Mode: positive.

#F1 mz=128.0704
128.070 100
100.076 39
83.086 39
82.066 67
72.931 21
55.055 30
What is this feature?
Likely formula C6H9NO2 ([M+H]+, ion C6H10NO2+). tR 1623 s. Collision energy 30.
Assigned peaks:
- 128.070: precursor
- 100.076: C5H10NO+
- 82.066: C5H8N+
- 55.055: C4H7+
Candidates, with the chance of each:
- N-[(2S)-1-oxopent-4-en-2-yl]formamide, C=CCC(C=O)NC=O as [M+H]+ (0.14)
- O=C(O)C1CCC(O)CN1 as [M+H-H2O]+ (0.04)
- (1-hydroxypiperidin-2-ylidene)methanone, O=C=C1CCCCN1O as [M+H]+ (0.03)
- 4-amino-2,3-dimethyl-2H-furan-5-one, CC1=C(N)C(=O)OC1C as [M+H]+ (0.03)
- none of these (0.76)

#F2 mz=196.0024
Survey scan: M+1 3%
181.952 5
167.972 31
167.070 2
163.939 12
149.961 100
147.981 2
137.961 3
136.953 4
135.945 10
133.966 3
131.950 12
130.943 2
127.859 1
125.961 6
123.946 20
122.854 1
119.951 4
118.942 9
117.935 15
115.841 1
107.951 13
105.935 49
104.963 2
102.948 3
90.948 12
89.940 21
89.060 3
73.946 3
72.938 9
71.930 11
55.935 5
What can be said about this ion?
Likely inorganic or metal-containing ion. tR 1621 s. Collision energy 30.

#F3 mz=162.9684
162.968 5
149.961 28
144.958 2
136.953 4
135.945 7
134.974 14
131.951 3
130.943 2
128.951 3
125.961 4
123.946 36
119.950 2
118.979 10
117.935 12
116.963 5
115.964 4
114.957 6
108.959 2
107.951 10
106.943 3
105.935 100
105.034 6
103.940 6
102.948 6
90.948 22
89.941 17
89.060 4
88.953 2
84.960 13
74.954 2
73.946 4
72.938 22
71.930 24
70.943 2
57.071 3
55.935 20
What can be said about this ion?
Likely inorganic or metal-containing ion. tR 1623 s. Collision energy 30.

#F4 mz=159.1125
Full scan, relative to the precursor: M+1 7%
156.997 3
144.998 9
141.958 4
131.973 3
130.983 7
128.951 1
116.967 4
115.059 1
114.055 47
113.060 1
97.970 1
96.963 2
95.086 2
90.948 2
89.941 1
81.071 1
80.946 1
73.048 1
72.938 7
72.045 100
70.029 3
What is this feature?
[M+H]+ of C7H14N2O2; a weak lead is N,N-dimethylmorpholine-4-carboxamide, CN(C)C(=O)N1CCOCC1 or something close to it. tR 1622 s. Collision energy 30.
Assigned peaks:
- 114.055: C5H8NO2+
- 72.045: C3H6NO+
Candidates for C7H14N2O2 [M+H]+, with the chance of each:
- N,N-dimethylmorpholine-4-carboxamide, CN(C)C(=O)N1CCOCC1 (0.48)
- none of these (0.52)

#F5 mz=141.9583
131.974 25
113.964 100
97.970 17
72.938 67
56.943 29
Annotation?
Likely inorganic or metal-containing ion. tR 1622 s. Collision energy 30.

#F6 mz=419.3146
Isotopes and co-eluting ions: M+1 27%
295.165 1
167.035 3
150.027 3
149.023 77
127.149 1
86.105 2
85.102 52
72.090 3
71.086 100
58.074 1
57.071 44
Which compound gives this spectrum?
Low-mass fragments fit 85.102 C6H13+, 71.086 C5H11+. tR 1623 s. Collision energy 30.

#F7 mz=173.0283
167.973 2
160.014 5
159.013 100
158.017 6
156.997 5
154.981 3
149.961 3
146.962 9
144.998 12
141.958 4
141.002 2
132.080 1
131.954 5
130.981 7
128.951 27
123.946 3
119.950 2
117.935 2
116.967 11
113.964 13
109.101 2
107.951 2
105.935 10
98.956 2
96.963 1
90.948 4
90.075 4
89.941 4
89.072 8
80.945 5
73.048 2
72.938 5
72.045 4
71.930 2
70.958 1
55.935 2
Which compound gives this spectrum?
Likely inorganic or metal-containing ion. tR 1622 s. Collision energy 30.

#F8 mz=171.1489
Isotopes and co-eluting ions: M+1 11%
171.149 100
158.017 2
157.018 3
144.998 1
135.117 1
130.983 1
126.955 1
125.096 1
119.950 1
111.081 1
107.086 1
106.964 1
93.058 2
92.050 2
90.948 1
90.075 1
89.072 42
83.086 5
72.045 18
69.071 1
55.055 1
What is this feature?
Tentatively 3-Cyclohexyl-1,1-dimethylurea, CN(C)C(=O)NC1CCCCC1 (C9H18N2O, [M+H]+). tR 1621 s. Collision energy 30.
Assigned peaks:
- 171.149: precursor
- 92.050: C6H6N+
- 89.072: C3H9N2O+
- 83.086: C6H11+
- 72.045: C3H6NO+
Candidates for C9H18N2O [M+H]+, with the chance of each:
- 3-Cyclohexyl-1,1-dimethylurea, CN(C)C(=O)NC1CCCCC1 (0.65)
- none of these (0.35)

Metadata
Source: Homo sapiens
Mass spectrometer: Agilent 6545 QTOF
Sample: genotype: KDM2B knockdown (shKDM2B); strain: MDA-MB-231; extract: 80% methanol; material: breast cancer cells; chromatography: Reversed phase; Agilent InfityLab Poroshell 120 SB-C18 (100 x 2.1mm, 2.7um)
Data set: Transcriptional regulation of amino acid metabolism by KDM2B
